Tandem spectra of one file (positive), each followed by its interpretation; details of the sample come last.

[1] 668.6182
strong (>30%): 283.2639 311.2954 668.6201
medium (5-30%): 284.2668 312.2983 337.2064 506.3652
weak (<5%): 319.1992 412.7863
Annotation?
Tentative formulas, best first: C41H82NO5+ (score 0.73, explains 45%). If C41H82NO5+: assigned ions: 311.2954 C20H39O2+, 283.2639 C18H35O2+. Elutes at 8.3 min.

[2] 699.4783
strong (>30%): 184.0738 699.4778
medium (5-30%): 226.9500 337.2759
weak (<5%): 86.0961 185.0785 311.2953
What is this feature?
A weak lead: PC 30:4, C38H68NO8P, [M+H]+. The selected precursor is its M+1 isotope peak. Elutes at 9.0 min.

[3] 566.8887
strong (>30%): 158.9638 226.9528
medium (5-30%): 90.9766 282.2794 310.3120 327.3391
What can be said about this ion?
Reads as inorganic or metal-containing ion. Elutes at 9.7 min.

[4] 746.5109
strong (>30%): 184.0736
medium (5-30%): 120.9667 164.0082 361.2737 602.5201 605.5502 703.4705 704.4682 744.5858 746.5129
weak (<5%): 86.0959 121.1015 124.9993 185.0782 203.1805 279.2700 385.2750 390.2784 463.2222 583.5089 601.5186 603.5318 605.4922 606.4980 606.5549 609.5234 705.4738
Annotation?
Tentative composition C41H74NNaO7P+. Elutes at 8.6 min.
Peak assignments: m/z 164.0082 C2H8NNaO4P+; m/z 279.2700 C19H35O+; m/z 463.2222 C23H37NaO6P+; m/z 703.4705 C39H69NaO7P+; m/z 704.4682 C38H68NNaO7P+; m/z 746.5129 precursor

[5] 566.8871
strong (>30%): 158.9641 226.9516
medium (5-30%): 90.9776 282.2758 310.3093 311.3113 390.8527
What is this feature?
Reads as salt cluster ion (C8O8F12Na5+). Elutes at 9.6 min.

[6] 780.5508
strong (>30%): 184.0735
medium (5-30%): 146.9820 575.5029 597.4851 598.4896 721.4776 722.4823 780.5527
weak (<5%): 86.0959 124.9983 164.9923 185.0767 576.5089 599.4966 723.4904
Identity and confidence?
Tentative composition C42H80NNaO8P+. Elutes at 9.6 min.
Peak assignments: m/z 86.0959 C5H12N+; m/z 146.9820 C2H5NaO4P+; m/z 721.4776 C39H71NaO8P+; m/z 780.5527 precursor

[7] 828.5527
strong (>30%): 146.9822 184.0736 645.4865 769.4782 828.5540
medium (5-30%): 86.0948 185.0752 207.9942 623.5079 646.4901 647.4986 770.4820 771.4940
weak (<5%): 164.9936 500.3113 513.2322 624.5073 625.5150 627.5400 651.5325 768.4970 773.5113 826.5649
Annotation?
Tentative composition C46H80NNaO8P+. Class: Glycerophospholipids. Elutes at 8.9 min.
Peak assignments: m/z 146.9822 C2H5NaO4P+; m/z 624.5073 C35H72NNaO4P+; m/z 769.4782 C43H71NaO8P+; m/z 770.4820 C43H72NaO8P+•; m/z 771.4940 C43H73NaO8P+; m/z 828.5540 precursor

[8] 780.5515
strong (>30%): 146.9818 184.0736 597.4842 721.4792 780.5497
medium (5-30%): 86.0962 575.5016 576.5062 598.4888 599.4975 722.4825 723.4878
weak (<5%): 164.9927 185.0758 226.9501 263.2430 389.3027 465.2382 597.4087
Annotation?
Tentative composition C42H80NNaO8P+. Class: Glycerophospholipids. Elutes at 10.0 min.
Peak assignments: m/z 86.0962 C5H12N+; m/z 146.9818 C2H5NaO4P+; m/z 721.4792 C39H71NaO8P+; m/z 780.5497 precursor

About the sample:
Source: Mus musculus
MS platform: impact
Preparation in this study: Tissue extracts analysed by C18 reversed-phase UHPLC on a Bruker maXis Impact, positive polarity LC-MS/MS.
Method: C18 RP-UHPLC positive maXis Impact
Material: vagina
Treatment: GBS colonization
